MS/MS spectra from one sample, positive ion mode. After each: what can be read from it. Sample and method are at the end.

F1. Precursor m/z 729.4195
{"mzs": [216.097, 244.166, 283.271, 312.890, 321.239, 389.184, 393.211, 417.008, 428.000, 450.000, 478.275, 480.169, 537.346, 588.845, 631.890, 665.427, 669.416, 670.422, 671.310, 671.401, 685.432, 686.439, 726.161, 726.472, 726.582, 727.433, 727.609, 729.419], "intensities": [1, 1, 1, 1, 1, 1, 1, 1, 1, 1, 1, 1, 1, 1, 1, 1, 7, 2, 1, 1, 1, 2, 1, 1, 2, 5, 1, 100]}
Composition C36H66KO12+; not identified further. Another ion of the same compound would help confirm this. It comes off at 14.2 min.

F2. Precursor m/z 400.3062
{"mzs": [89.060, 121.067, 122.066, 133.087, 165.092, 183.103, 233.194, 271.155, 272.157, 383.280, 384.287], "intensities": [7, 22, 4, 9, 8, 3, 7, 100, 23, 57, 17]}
Tentatively Triton X-45(n=4), CC(C)(C)CC(C)(C)c1ccc(OCCOCCOCCOCCO)cc1 (C22H38O5, [M+NH4]+). Class: Benzene and substituted derivatives. (p = 0.66). It comes off at 14.0 min.
Peaks: m/z 271.155 C14H23O5+; m/z 383.280 C22H39O5+ loss of NH3
Chance of each structure for C22H38O5 [M+NH4]+: Triton X-45(n=4), CC(C)(C)CC(C)(C)c1ccc(OCCOCCOCCOCCO)cc1: 0.66; CCCCCC(C)(C)c1ccc(OCCOCCOCCOCCO)cc1: 0.03; something else: 0.31

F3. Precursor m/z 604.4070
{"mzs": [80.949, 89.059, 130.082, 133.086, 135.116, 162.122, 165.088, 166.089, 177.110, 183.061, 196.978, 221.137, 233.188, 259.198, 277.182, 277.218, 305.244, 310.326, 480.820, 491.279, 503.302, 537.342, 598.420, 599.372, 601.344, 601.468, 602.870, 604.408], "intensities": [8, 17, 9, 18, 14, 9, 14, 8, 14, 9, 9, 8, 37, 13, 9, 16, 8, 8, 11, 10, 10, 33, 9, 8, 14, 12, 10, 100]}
Ion formula probably C28H62NO10S+. The call may need more than this one scan. It comes off at 14.0 min.

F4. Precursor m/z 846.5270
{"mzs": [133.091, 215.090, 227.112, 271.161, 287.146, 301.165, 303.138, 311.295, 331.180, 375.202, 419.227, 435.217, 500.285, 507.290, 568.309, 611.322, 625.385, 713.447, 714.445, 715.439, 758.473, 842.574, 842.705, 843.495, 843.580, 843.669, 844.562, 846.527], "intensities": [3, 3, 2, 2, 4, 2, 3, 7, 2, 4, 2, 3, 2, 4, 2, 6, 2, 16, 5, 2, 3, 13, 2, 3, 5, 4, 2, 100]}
Composition C36H80NO20+; not identified further. Another ion of the same compound would help confirm this. It comes off at 14.0 min.

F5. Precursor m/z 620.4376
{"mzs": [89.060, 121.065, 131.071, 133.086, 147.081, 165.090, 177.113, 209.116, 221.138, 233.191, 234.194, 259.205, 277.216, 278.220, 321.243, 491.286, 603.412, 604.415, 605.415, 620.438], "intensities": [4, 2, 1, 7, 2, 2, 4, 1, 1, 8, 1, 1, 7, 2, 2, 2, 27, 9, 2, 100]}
Tentatively Igepal CA, CC(C)(C)CC(C)(C)c1ccc(OCCOCCOCCOCCOCCOCCOCCOCCOCCO)cc1 (C32H58O10, [M+NH4]+). (p = 0.60). It comes off at 14.2 min.
Peaks: m/z 89.060 C4H9O2+; m/z 121.065 C8H9O+; m/z 133.086 C6H13O3+; m/z 147.081 C10H11O+; m/z 165.090 C10H13O2+; m/z 177.113 C8H17O4+; m/z 221.138 C10H21O5+; m/z 233.191 C16H25O+; m/z 277.216 C18H29O2+; m/z 321.243 C20H33O3+; m/z 491.286 C24H43O10+; m/z 603.412 C32H59O10+ loss of NH3; m/z 620.438 C32H62NO10+ (precursor)
Chance of each structure for C32H58O10 [M+NH4]+: Igepal CA, CC(C)(C)CC(C)(C)c1ccc(OCCOCCOCCOCCOCCOCCOCCOCCOCCO)cc1: 0.60; CCCCCCCCc1ccc(OCCOCCOCCOCCOCCOCCOCCOCCOCCO)cc1: 0.13; something else: 0.27

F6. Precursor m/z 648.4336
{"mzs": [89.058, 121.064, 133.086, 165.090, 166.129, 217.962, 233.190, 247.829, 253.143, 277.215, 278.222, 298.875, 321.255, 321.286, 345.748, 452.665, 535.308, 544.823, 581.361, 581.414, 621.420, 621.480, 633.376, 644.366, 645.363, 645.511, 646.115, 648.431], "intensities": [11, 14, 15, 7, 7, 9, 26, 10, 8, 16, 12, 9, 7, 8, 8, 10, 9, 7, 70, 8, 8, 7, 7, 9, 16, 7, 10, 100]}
Ion formula probably C33H62NO11+. The call may need more than this one scan. (p = 0.84). It comes off at 14.0 min.
Peaks: m/z 89.058 C4H9O2+; m/z 121.064 C8H9O+; m/z 133.086 C6H13O3+; m/z 165.090 C10H13O2+; m/z 233.190 C16H25O+; m/z 253.143 C14H21O4+; m/z 277.215 C18H29O2+; m/z 321.255 C24H33+; m/z 535.308 C26H47O11+; m/z 581.361 C32H53O9+ loss of CH9NO2; m/z 621.420 C32H61O11+ loss of HCN; m/z 648.431 C33H62NO11+ (precursor)

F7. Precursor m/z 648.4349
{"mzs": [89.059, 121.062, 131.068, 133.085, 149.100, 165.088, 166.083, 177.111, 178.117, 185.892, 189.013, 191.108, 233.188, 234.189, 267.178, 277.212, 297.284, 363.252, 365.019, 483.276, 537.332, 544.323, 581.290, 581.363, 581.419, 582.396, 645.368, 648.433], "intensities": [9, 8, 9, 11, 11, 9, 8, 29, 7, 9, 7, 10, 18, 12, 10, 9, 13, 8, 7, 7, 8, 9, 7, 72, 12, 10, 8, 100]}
Ion formula probably C33H62NO11+. The call may need more than this one scan. (p = 0.80). It comes off at 14.1 min.
Peaks: m/z 89.059 C4H9O2+; m/z 133.085 C6H13O3+; m/z 177.111 C8H17O4+; m/z 191.108 C12H15O2+; m/z 233.188 C16H25O+; m/z 267.178 C12H27O6+; m/z 483.276 C22H43O11+; m/z 581.363 C32H53O9+ loss of CH9NO2; m/z 581.419 C30H61O10+ loss of C3HNO; m/z 582.396 C32H56NO8+ loss of CH6O3; m/z 648.433 C33H62NO11+ (precursor)

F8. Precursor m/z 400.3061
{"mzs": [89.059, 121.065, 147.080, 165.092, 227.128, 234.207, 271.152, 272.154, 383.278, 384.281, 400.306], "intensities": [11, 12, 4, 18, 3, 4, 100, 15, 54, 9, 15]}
Tentatively Triton X-45(n=4), CC(C)(C)CC(C)(C)c1ccc(OCCOCCOCCOCCO)cc1 (C22H38O5, [M+NH4]+). (p = 0.67). It comes off at 14.1 min.
Peaks: m/z 121.065 C8H9O+; m/z 147.080 C10H11O+; m/z 271.152 C14H23O5+; m/z 383.278 C22H39O5+ loss of NH3; m/z 400.306 C22H42NO5+ (precursor)
Chance of each structure for C22H38O5 [M+NH4]+: Triton X-45(n=4), CC(C)(C)CC(C)(C)c1ccc(OCCOCCOCCOCCO)cc1: 0.67; CCCCCC(C)(C)c1ccc(OCCOCCOCCOCCO)cc1: 0.03; something else: 0.30

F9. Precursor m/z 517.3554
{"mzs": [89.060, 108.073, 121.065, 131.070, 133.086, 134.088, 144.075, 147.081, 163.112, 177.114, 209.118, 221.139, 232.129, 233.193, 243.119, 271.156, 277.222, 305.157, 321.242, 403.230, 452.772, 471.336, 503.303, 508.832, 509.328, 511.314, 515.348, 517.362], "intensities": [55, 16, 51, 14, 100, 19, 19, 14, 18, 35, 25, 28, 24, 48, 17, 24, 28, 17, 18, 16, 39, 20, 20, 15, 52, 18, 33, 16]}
Ion formula probably C28H51O8+. The selected precursor is its M+2 isotope peak. It comes off at 14.1 min.

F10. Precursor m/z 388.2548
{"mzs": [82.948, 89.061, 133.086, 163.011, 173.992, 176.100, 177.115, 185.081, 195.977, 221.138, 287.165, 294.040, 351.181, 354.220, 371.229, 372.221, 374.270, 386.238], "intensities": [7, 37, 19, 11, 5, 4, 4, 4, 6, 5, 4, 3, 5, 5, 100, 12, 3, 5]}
Likely Octaethylene glycol, OCCOCCOCCOCCOCCOCCOCCOCCO (C16H34O9, [M+NH4]+). This scan alone may not settle the call. (p = 0.77). It comes off at 14.1 min.
Peaks: m/z 133.086 C6H13O3+ from *CCOCCOCCO; m/z 185.081 C9H13O4+; m/z 371.229 C16H35O9+ loss of NH3; m/z 372.221 C15H34NO9+ loss of CH4
Chance of each structure for C16H34O9 [M+NH4]+: Octaethylene glycol, OCCOCCOCCOCCOCCOCCOCCOCCO: 0.77; something else: 0.23

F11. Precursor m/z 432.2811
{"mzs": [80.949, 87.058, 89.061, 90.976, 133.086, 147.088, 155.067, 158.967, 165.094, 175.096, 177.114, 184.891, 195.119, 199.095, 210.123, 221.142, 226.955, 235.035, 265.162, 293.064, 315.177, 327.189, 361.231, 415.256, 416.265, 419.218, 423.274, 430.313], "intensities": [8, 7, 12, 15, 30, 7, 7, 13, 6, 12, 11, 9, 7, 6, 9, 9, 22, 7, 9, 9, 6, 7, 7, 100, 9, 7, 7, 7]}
Likely Nonaethylene glycol, OCCOCCOCCOCCOCCOCCOCCOCCOCCO (C18H38O10, [M+NH4]+). Class: Organooxygen compounds. This scan alone may not settle the call. (p = 0.79). It comes off at 14.2 min.
Peaks: m/z 133.086 C6H13O3+ from *CCOCCOCCO; m/z 175.096 C8H15O4+; m/z 199.095 C10H15O4+; m/z 315.177 C16H27O6+; m/z 415.256 C18H39O10+ loss of NH3
Chance of each structure for C18H38O10 [M+NH4]+: Nonaethylene glycol, OCCOCCOCCOCCOCCOCCOCCOCCOCCO: 0.79; something else: 0.21

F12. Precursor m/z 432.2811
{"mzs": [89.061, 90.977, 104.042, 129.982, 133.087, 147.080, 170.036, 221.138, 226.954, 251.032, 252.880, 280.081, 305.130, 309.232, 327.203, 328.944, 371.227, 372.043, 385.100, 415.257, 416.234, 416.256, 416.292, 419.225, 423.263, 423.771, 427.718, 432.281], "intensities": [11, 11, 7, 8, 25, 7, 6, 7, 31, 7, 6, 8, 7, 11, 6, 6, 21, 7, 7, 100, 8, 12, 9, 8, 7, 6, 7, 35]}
Composition C18H42NO10+; not identified further. This scan alone may not settle the call. It comes off at 14.0 min.

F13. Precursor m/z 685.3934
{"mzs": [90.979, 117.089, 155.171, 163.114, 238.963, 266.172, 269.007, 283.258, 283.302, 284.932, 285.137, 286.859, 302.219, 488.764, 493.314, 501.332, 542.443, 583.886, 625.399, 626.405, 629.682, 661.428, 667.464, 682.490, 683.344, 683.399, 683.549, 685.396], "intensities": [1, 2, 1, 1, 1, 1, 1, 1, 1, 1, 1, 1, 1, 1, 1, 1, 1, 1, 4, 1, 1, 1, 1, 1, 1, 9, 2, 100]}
Composition C34H62KO11+; not identified further. Another ion of the same compound would help confirm this. It comes off at 14.0 min.

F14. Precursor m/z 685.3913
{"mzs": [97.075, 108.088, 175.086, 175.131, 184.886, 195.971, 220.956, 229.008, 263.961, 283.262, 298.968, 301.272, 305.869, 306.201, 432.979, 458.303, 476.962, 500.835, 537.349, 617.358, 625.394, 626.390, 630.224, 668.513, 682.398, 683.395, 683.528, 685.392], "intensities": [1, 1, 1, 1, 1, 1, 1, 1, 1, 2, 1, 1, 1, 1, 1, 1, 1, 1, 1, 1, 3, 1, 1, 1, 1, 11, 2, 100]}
Composition C34H62KO11+; not identified further. Another ion of the same compound would help confirm this. It comes off at 14.0 min.

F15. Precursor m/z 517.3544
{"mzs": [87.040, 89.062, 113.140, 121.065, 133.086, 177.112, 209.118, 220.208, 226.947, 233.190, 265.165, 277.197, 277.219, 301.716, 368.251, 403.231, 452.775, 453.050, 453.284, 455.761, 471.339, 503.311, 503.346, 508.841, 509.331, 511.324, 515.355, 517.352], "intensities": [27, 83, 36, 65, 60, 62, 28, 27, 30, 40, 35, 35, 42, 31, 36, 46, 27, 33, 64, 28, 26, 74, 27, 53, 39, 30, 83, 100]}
Ion formula probably C28H51O8+. The selected precursor is its M+2 isotope peak. It comes off at 14.0 min.

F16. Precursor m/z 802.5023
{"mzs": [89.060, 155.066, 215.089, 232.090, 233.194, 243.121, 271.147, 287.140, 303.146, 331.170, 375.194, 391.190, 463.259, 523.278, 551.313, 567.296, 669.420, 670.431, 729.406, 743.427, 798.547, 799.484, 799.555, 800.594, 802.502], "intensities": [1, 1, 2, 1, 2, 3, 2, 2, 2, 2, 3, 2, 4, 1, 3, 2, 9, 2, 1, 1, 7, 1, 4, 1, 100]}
Precursor loses C3H9N to 743.427. Fragments with one fitting formula: 89.060 C4H9O2+. It comes off at 14.1 min.

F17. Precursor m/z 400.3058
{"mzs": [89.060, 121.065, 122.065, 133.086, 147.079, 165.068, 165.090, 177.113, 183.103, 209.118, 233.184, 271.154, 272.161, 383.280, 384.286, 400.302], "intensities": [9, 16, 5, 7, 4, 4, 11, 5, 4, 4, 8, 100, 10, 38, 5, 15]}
Tentatively Triton X-45(n=4), CC(C)(C)CC(C)(C)c1ccc(OCCOCCOCCOCCO)cc1 (C22H38O5, [M+NH4]+). (p = 0.67). It comes off at 14.0 min.
Peaks: m/z 121.065 C8H9O+; m/z 147.079 C10H11O+; m/z 165.068 C13H9+; m/z 165.090 C10H13O2+; m/z 271.154 C14H23O5+; m/z 383.280 C22H39O5+ loss of NH3; m/z 400.302 C22H42NO5+ (precursor)
Chance of each structure for C22H38O5 [M+NH4]+: Triton X-45(n=4), CC(C)(C)CC(C)(C)c1ccc(OCCOCCOCCOCCO)cc1: 0.67; CCCCCC(C)(C)c1ccc(OCCOCCOCCOCCO)cc1: 0.03; something else: 0.30

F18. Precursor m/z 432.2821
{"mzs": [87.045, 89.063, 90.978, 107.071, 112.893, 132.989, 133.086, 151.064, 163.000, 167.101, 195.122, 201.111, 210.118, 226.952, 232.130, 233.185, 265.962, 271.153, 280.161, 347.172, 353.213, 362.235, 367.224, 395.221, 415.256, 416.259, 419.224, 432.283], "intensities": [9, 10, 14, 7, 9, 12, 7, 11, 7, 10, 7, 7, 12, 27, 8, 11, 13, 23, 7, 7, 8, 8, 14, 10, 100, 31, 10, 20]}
Ion formula probably C18H42NO10+. This scan alone may not settle the call. It comes off at 14.2 min.

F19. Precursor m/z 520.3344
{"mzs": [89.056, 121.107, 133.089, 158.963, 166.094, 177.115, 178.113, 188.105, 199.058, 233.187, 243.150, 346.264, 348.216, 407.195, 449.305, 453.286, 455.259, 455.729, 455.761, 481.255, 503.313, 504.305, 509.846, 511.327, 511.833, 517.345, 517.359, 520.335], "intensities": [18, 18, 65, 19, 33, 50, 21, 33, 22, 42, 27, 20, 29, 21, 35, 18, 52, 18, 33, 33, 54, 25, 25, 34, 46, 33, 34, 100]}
Ion formula probably C22H50NO12+. This scan alone may not settle the call. Much of the strong signal is not assigned to this ion. It comes off at 14.1 min.

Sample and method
Organism or sample type: Citrus sinensis
Acquired on: maXis 4G
Study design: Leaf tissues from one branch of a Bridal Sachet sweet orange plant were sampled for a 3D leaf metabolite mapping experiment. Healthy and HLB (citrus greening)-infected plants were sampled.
Run details: material: leaf; extract: ethanol (100%)
Title: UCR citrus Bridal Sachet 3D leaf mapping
Keywords: citrus, orange, HLB, greening, leaf
